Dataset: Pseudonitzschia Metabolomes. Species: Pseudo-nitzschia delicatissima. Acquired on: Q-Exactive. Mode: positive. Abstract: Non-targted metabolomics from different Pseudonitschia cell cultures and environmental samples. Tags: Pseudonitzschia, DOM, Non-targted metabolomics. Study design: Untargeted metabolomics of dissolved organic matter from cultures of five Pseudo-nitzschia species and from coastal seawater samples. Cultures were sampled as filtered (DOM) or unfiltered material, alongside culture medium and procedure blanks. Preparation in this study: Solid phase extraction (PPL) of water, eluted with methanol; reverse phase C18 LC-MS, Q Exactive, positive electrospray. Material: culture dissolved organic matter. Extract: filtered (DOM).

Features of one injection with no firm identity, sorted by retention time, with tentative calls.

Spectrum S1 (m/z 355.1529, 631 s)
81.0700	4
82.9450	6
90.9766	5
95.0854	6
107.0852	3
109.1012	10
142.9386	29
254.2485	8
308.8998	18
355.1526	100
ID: Low-mass fragments fit 109.1012 C8H13+, 107.0852 C8H11+, 95.0854 C7H11+, 81.0700 C6H9+.

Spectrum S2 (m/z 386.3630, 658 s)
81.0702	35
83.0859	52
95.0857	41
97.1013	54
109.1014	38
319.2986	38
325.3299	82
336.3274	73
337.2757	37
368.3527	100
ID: C23H48NO3+; most likely C23H47NO3 as [M+H]+. No structure assigned.
Peaks: 368.3527 C23H46NO2+ (loss of H2O); 336.3274 C22H42NO+ (loss of CH6O2); 319.2986 C22H39O+ (loss of CH9NO2); 109.1014 C8H13+; 97.1013 C7H13+; 95.0857 C7H11+; 83.0859 C6H11+; 81.0702 C6H9+

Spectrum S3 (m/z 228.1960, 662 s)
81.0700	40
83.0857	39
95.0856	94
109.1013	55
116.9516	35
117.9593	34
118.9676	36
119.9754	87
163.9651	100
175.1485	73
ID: Composition C13H26NO2+; not identified further.
Peaks: 175.1485 C13H19+ (loss of 2 H2O + NH3); 109.1013 C8H13+; 95.0856 C7H11+; 83.0857 C6H11+; 81.0700 C6H9+

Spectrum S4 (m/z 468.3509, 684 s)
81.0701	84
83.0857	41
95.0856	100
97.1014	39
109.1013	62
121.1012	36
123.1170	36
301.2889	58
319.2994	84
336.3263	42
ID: Best ion formula, uncertain: C27H50NO3S+.
Peaks: 336.3263 C22H42NO+; 319.2994 C22H39O+; 301.2889 C22H37+; 123.1170 C9H15+; 121.1012 C9H13+; 109.1013 C8H13+; 97.1014 C7H13+; 95.0856 C7H11+; 83.0857 C6H11+; 81.0701 C6H9+

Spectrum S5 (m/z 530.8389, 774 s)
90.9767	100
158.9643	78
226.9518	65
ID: Probably not a sample metabolite as such: salt cluster ion, C5H9O12Cl2Na7K+.

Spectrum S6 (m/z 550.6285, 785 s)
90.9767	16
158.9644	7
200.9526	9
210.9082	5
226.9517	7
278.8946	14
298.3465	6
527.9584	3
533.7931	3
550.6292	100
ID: Reads as inorganic or metal-containing ion.

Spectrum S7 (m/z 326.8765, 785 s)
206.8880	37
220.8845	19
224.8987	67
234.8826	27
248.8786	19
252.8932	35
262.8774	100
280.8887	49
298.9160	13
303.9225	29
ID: Reads as inorganic or metal-containing ion.
